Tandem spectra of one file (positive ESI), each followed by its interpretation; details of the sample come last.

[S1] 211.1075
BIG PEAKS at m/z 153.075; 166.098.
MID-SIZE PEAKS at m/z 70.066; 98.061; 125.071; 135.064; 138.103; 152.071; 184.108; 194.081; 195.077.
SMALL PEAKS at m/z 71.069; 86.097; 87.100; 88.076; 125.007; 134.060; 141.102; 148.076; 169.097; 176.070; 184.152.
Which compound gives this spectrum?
Tentative composition C10H15N2O3+. RT 2.6 min.

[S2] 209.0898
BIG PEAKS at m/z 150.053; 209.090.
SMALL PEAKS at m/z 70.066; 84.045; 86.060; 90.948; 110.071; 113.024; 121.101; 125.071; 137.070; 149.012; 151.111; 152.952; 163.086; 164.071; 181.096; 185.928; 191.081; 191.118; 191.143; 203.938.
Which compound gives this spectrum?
Likely formula C8H14N2O3 ([M+Na]+, ion C8H14N2NaO3+). (p = 0.85). RT 2.7 min.
Candidates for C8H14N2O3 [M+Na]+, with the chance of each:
0.45 1-(3-amino-3-oxopropyl)pyrrolidine-2-carboxylic acid, NC(=O)CCN1CCCC1C(=O)O
0.05 4-[(4-amino-4-oxobutan-2-yl)amino]but-2-enoic acid, CC(CC(N)=O)NCC=CC(=O)O
0.50 none of these
Peak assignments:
209.090: C8H14N2NaO3+ (precursor)
150.053: C6H9NNaO2+ (loss of C2H5NO)
125.071: C6H9N2O+ (loss of C2H5NaO2)
70.066: C4H8N+

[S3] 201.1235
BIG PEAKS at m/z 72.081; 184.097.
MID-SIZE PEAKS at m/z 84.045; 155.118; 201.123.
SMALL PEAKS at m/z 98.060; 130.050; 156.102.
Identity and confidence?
Likely formula C9H16N2O3 ([M+H]+, ion C9H17N2O3+). (p = 0.75). RT 2.8 min.
Candidates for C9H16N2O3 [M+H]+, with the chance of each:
0.19 2-amino-5-oxo-5-pyrrolidin-1-ylpentanoic acid, NC(CCC(=O)N1CCCC1)C(=O)O (in silico)
0.81 none of these
Peak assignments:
201.123: C9H17N2O3+ (precursor)
184.097: C9H14NO3+ (loss of NH3)
155.118: C8H15N2O+ (loss of CH2O2)
130.050: C5H8NO3+ (loss of C4H9N)
84.045: C4H6NO+
72.081: C4H10N+

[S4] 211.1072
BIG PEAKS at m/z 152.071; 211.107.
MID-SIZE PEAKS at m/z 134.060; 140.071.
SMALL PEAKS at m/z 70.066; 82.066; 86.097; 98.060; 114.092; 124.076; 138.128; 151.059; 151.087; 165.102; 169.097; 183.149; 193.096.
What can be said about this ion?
Tentatively CC(=O)NCc1c(CO)cnc(C)c1O (C10H14N2O3, [M+H]+). (p = 0.61). RT 2.8 min.
Candidates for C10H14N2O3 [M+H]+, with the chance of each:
0.61 CC(=O)NCc1c(CO)cnc(C)c1O
0.04 CC(=O)NCc1c(C)cc(C)n(O)c1=O
0.35 none of these
Peak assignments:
211.107: C10H15N2O3+ (precursor)
152.071: C8H10NO2+ (loss of C2H5NO)
151.087: C8H11N2O+ (loss of C2H4O2)
140.071: C7H10NO2+ (loss of C3H5NO)
134.060: C8H8NO+ (loss of C2H7NO2)
86.097: C5H12N+
70.066: C4H8N+

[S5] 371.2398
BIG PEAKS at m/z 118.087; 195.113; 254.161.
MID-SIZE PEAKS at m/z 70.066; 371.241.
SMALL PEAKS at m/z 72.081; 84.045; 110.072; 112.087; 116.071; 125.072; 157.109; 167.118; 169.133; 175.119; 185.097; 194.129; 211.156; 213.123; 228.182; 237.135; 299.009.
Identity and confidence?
Tentatively Arg-Val-Pro, CC(C)C(NC(=O)C(N)CCCN=C(N)N)C(=O)N1CCCC1C(=O)O or a related isomer (C16H30N6O4, [M+H]+). A better scan would help confirm this. (p = 0.64). RT 2.9 min.
Candidates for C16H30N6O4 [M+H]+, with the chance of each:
0.64 Arg-Val-Pro, CC(C)C(NC(=O)C(N)CCCN=C(N)N)C(=O)N1CCCC1C(=O)O
0.36 none of these
Peak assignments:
371.241: C16H31N6O4+ (precursor)
254.161: C11H20N5O2+
211.156: C10H19N4O+
195.113: C10H15N2O2+
194.129: C10H16N3O+
118.087: C5H12NO2+
116.071: C5H10NO2+
110.072: C5H8N3+
70.066: C4H8N+

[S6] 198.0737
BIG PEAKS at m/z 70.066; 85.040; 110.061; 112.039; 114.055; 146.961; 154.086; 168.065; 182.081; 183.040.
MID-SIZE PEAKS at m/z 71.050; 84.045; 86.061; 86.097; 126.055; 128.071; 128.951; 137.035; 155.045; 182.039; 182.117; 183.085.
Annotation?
Ion formula C7H13NNaO4+; adduct and structure open. Another ion of the same compound would help confirm this. RT 2.9 min.

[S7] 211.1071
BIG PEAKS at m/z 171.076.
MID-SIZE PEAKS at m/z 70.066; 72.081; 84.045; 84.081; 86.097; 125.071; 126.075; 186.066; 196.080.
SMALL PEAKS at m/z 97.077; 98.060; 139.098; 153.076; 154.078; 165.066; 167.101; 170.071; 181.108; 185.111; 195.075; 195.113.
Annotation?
Tentative composition C10H15N2O3+. A better scan would help confirm this. (p = 0.90). RT 2.9 min.
Peak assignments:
171.076: C7H11N2O3+ (loss of C3H4)
165.066: C8H9N2O2+ (loss of C2H6O)
125.071: C6H9N2O+ (loss of C4H6O2)
98.060: C5H8NO+
97.077: C5H9N2+
86.097: C5H12N+
84.081: C5H10N+
84.045: C4H6NO+
72.081: C4H10N+
70.066: C4H8N+

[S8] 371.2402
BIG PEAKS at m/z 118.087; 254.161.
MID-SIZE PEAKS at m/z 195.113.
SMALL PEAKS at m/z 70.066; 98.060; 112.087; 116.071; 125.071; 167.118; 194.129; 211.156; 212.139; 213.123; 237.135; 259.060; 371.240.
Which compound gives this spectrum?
Tentatively Arg-Val-Pro, CC(C)C(NC(=O)C(N)CCCN=C(N)N)C(=O)N1CCCC1C(=O)O or a related isomer (C16H30N6O4, [M+H]+). A better scan would help confirm this. (p = 0.61). RT 3.0 min.
Candidates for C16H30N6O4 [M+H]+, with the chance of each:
0.61 Arg-Val-Pro, CC(C)C(NC(=O)C(N)CCCN=C(N)N)C(=O)N1CCCC1C(=O)O
0.39 none of these
Peak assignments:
371.240: C16H31N6O4+ (precursor)
254.161: C11H20N5O2+
195.113: C10H15N2O2+
194.129: C10H16N3O+
118.087: C5H12NO2+
70.066: C4H8N+

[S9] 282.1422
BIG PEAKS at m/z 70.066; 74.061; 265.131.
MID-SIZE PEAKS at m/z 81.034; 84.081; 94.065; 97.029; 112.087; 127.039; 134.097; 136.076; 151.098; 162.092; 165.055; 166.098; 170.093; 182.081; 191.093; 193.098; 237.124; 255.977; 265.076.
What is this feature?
Small ions: 170.093 C7H12N3O2+, 151.098 C7H11N4+, 127.039 C6H7O3+, 112.087 C5H10N3+, 94.065 C6H8N+, 84.081 C5H10N+, 81.034 C5H5O+. Possible markers: 84.081 (lysine or pipecolate immonium). RT 3.1 min.

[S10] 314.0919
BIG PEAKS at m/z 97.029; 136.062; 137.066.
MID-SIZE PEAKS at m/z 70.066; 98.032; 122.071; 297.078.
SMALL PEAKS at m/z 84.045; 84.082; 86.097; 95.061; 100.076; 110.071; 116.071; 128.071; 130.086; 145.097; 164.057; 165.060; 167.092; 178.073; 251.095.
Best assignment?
Tentatively 5'-Deoxy-5'-(methylsulfinyl)adenosine, C[S+]([O-])CC1OC(n2cnc3c(N)ncnc32)C(O)C1O or a related isomer (C11H15N5O4S, [M+H]+). (p = 0.69). RT 3.1 min.
Candidates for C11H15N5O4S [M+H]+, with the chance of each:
0.35 5'-Deoxy-5'-(methylsulfinyl)adenosine, C[S+]([O-])CC1OC(n2cnc3c(N)ncnc32)C(O)C1O
0.65 none of these
Peak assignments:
167.092: C7H11N4O+
164.057: C6H6N5O+
136.062: C5H6N5+
130.086: C6H12NO2+
128.071: C6H10NO2+
122.071: C6H8N3+
116.071: C5H10NO2+
110.071: C5H8N3+
100.076: C5H10NO+
97.029: C5H5O2+
95.061: C5H7N2+
86.097: C5H12N+
84.082: C5H10N+
84.045: C4H6NO+
70.066: C4H8N+

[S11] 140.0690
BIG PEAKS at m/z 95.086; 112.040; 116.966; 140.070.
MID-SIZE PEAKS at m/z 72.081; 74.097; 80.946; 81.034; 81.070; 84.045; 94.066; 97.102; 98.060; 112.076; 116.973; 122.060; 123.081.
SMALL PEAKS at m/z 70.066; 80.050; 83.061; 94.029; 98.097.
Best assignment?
Small ions: 122.060 C7H8NO+, 112.076 C6H10NO+, 112.040 C5H6NO2+, 98.060 C5H8NO+. RT 3.2 min.

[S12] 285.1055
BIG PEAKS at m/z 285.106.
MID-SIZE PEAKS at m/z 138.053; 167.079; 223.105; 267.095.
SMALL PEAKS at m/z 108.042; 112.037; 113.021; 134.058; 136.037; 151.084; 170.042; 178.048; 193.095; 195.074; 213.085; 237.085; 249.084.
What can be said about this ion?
Likely formula C10H18N2O6 ([M+Na]+, ion C10H18N2NaO6+). (p = 0.89). RT 3.2 min.
Peak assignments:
285.106: C10H18N2NaO6+ (precursor)
267.095: C10H16N2NaO5+ (loss of H2O)
223.105: C9H16N2NaO3+ (loss of CH2O3)
213.085: C7H14N2NaO4+ (loss of C3H4O2)
195.074: C7H12N2NaO3+ (loss of C3H6O3)
193.095: C8H14N2NaO2+ (loss of C2H4O4)
178.048: C7H9NNaO3+
170.042: C5H9NNaO4+
167.079: C6H12N2NaO2+
151.084: C6H12N2NaO+
138.053: C5H9NNaO2+
136.037: C5H7NNaO2+
134.058: C6H9NNaO+
113.021: C3H6NaO3+
112.037: C3H7NNaO2+
108.042: C4H7NNaO+

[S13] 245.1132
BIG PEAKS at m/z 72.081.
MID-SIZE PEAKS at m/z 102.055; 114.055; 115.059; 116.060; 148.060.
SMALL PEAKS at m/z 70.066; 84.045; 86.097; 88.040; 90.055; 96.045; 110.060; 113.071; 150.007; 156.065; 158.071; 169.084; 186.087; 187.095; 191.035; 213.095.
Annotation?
Tentative composition C10H17N2O5+. (p = 0.59). RT 3.2 min.
Candidates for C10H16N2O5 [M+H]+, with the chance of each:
0.10 Prolylglutamic acid, O=C(O)CCC(NC(=O)C1CCCN1)C(=O)O
0.90 none of these
Peak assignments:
148.060: C5H10NO4+ (loss of C5H7NO)
114.055: C5H8NO2+
102.055: C4H8NO2+
96.045: C5H6NO+
90.055: C3H8NO2+
72.081: C4H10N+

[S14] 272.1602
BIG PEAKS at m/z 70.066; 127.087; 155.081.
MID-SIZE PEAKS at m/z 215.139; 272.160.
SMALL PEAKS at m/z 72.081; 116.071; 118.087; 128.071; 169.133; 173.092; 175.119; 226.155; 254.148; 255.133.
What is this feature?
Tentatively Gly-Pro-Val, CC(C)C(NC(=O)C1CCCN1C(=O)CN)C(=O)O or a related isomer (C12H21N3O4, [M+H]+). Class: Polypeptides. (p = 0.52). RT 3.3 min.
Candidates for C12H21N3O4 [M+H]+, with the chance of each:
0.40 Gly-Pro-Val, CC(C)C(NC(=O)C1CCCN1C(=O)CN)C(=O)O
0.60 none of these
Peak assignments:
272.160: C12H22N3O4+ (precursor)
215.139: C10H19N2O3+ (loss of C2H3NO)
155.081: C7H11N2O2+
127.087: C6H11N2O+
72.081: C4H10N+
70.066: C4H8N+

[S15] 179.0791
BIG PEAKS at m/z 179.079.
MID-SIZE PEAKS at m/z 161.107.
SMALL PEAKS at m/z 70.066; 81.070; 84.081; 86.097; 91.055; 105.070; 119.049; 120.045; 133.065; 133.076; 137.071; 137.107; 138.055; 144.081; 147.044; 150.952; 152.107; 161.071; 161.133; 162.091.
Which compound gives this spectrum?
Small ions: 86.097 C5H12N+, 84.081 C5H10N+. RT 3.3 min.

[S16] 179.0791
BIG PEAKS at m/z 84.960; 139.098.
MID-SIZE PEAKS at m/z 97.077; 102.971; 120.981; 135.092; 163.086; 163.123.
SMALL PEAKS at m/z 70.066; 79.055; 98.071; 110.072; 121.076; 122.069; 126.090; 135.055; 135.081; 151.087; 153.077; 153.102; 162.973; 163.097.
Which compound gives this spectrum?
Small ions: 135.055 C7H7N2O+, 110.072 C5H8N3+, 98.071 C4H8N3+, 97.077 C5H9N2+. RT 3.4 min.

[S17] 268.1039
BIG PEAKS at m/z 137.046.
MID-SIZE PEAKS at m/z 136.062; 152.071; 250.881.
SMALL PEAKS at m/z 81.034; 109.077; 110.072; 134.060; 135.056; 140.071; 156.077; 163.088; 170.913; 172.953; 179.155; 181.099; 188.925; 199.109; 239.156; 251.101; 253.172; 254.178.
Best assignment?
Tentatively Adenosine, Nc1ncnc2c1ncn2C1OC(CO)C(O)C1O (C10H13N5O4, [M+H]+). A better scan would help confirm this. (p = 0.63). RT 3.8 min.
Candidates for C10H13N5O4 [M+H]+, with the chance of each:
0.63 Adenosine, Nc1ncnc2c1ncn2C1OC(CO)C(O)C1O
0.37 none of these
Peak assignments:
156.077: C6H10N3O2+
152.071: C8H10NO2+
137.046: C5H5N4O+
136.062: C5H6N5+
134.060: C8H8NO+
110.072: C5H8N3+

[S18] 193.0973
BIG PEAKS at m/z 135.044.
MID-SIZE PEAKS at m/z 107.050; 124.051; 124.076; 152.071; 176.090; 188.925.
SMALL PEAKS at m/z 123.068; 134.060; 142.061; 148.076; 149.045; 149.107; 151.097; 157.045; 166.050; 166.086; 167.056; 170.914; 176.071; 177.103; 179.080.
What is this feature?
Ion formula C10H13N2O2+; adduct and structure open. A better scan would help confirm this. (p = 0.94). RT 3.9 min.
Peak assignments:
176.071: C10H10NO2+ (loss of NH3)
152.071: C8H10NO2+ (loss of C2H3N)
148.076: C9H10NO+ (loss of CH3NO)
135.044: C8H7O2+ (loss of C2H6N2)
134.060: C8H8NO+ (loss of C2H5NO)
124.076: C7H10NO+ (loss of C3H3NO)
107.050: C7H7O+ (loss of C3H6N2O)

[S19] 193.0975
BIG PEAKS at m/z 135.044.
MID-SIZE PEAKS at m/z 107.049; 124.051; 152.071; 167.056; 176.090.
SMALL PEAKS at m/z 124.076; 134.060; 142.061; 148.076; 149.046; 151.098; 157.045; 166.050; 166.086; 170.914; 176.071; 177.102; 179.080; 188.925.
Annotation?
Tentative composition C10H13N2O2+. A better scan would help confirm this. (p = 0.85). RT 3.9 min.
Peak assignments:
176.071: C10H10NO2+ (loss of NH3)
152.071: C8H10NO2+ (loss of C2H3N)
135.044: C8H7O2+ (loss of C2H6N2)
134.060: C8H8NO+ (loss of C2H5NO)
124.076: C7H10NO+ (loss of C3H3NO)
107.049: C7H7O+ (loss of C3H6N2O)

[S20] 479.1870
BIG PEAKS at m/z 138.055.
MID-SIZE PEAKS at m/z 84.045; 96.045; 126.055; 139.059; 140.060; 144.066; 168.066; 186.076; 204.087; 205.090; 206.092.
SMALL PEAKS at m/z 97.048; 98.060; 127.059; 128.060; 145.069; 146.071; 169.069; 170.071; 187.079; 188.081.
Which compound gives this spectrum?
Likely (NAG)(NAM)-None, CC(=O)NC1C(OC2C(CO)OC(O)C(NC(C)=O)C2OC(C)C(=O)O)OC(CO)C(O)C1O or a close isomer (C19H32N2O13, [M+H-H2O]+). (p = 0.78). RT 4.0 min.
Candidates, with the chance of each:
0.10 (NAG)(NAM)-None, CC(=O)NC1C(OC2C(CO)OC(O)C(NC(C)=O)C2OC(C)C(=O)O)OC(CO)C(O)C1O as [M+H-H2O]+
0.04 (NAG)(anNAM)-None, CC(=O)NC1C(OC2C3COC(O3)C(NC(C)=O)C2OC(C)C(=O)O)OC(CO)C(O)C1O as [M+H]+
0.86 none of these
Peak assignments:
204.087: C8H14NO5+
186.076: C8H12NO4+
168.066: C8H10NO3+
144.066: C6H10NO3+
138.055: C7H8NO2+
126.055: C6H8NO2+
98.060: C5H8NO+
96.045: C5H6NO+
84.045: C4H6NO+

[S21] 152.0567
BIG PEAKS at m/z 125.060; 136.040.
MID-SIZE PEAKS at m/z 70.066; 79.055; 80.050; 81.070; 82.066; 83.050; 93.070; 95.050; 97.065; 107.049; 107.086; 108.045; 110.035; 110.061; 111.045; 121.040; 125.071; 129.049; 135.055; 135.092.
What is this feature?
Tentative composition C5H6N5O+. This spectrum alone may not be enough to confirm it. Some main peaks are unassigned, so the spectrum may be mixed. RT 4.0 min.

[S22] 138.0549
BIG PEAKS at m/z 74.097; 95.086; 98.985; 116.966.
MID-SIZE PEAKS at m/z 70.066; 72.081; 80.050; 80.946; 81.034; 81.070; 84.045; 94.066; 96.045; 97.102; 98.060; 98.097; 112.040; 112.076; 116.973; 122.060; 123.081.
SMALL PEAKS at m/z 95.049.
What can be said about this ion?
Tentative composition C7H8NO2+. Possibly formed in the source. Some main peaks are unassigned, so the spectrum may be mixed. RT 4.0 min.

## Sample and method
Organism or sample type: Streptomyces sp. 11-1-2
Mass spectrometer: Q Exactive
Preparation in this study: Agar plate cultures extracted with ethyl acetate, dried, redissolved in methanol; Vanquish UHPLC, C18 column, water/acetonitrile with formic acid gradient, Q Exactive Orbitrap, mixed polarity mode.
Medium: yeast extract-malt extract-starch agar
Genotype: wild type
Material: agar culture ethyl acetate extract
Strain: 11-1-2
Time: 14 days
Title: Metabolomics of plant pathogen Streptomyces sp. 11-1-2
Tags: Streptomyces, Phytotoxin, Plant pathogen, metabolomics
